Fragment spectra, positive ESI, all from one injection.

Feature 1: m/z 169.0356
55.030|12 = C2H3N2+
70.041|21
70.066|137
72.045|15
98.036|34 = C3H4N3O+
98.061|29
113.964|21
125.071|18
126.030|144 = C4H4N3O2+
128.019|26
131.974|12
137.071|14
138.066|14
141.041|268 = C4H5N4O2+
141.102|20
144.040|13
151.048|107
151.087|24
152.009|69
152.032|35
152.071|11
169.036|999 = C5H5N4O3+ (precursor)
Interpretation: Tentatively Uric acid, O=c1[nH]c(=O)c2[nH]c(O)nc2[nH]1 (C5H4N4O3, [M+H]+). Class: Imidazopyrimidines. Eluted at 29 s.
Possible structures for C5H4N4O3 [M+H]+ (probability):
- Uric acid, O=c1[nH]c(=O)c2[nH]c(O)nc2[nH]1: 58%
- 2,4-dihydro-1H-pyrazolo[4,3-d]pyrimidine-3,5,7-trione, O=c1[nH]c(=O)c2[nH][nH]c(=O)c2[nH]1: 5%
- 7-hydroxy-3H-purine-2,6-dione, O=c1[nH]c(=O)c2c(ncn2O)[nH]1: 4%
- not listed: 33%

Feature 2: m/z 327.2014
89.060|999 = C4H9O2+ from *CCOCCO
133.086|441 = C6H13O3+ from *CCOCCOCCO
177.112|100 = C8H17O4+ from *CCOCCOCCOCCO
327.201|43 = C14H31O8+ (precursor)
Interpretation: Likely heptaethylene glycol, OCCOCCOCCOCCOCCOCCOCCO (C14H30O8, [M+H]+). Eluted at 135 s.
Possible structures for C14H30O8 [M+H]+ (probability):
- heptaethylene glycol, OCCOCCOCCOCCOCCOCCOCCO: 82%
- not listed: 18%

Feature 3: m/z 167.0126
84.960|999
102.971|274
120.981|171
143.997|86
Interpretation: Likely inorganic or metal-containing ion. Eluted at 405 s.

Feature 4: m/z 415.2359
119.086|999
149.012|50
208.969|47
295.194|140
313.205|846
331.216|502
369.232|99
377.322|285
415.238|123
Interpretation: Low-mass fragments fit 119.086 C9H11+. Tentative formulas, best first: C20H36N2O5P+ 0.18. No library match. Eluted at 465 s.

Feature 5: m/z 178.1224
58.066|237 = C3H8N+
59.074|22
72.938|26
90.948|21
91.055|146 = C7H7+
113.964|21
119.049|502 = C8H7O+
128.951|34
146.961|34
153.980|36
178.123|999 = C11H16NO+ (precursor)
Interpretation: Tentative composition C11H16NO+. This spectrum alone may not be enough to confirm it. Eluted at 710 s.
Possible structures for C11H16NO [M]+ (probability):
- (2-formylphenyl)methyl-trimethylazanium, C[N+](C)(C)Cc1ccccc1C=O: 20%
- trimethyl(phenacyl)azanium, C[N+](C)(C)CC(=O)c1ccccc1: 12%
- (3-formylphenyl)methyl-trimethylazanium, C[N+](C)(C)Cc1cccc(C=O)c1: 8%
- (4-formylphenyl)methyl-trimethylazanium, C[N+](C)(C)Cc1ccc(C=O)cc1: 5%
- not listed: 55%

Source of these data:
Organism: Homo sapiens
Acquired on: Q Exactive
Sample metadata: method: C18 reverse phase, positive mode, Q Exactive; material: cerebrospinal fluid; extract: methanol-water (4:1); clinical group: healthy
Title: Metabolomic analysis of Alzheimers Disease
Tags: Alzheimer's, Plasma, CSF
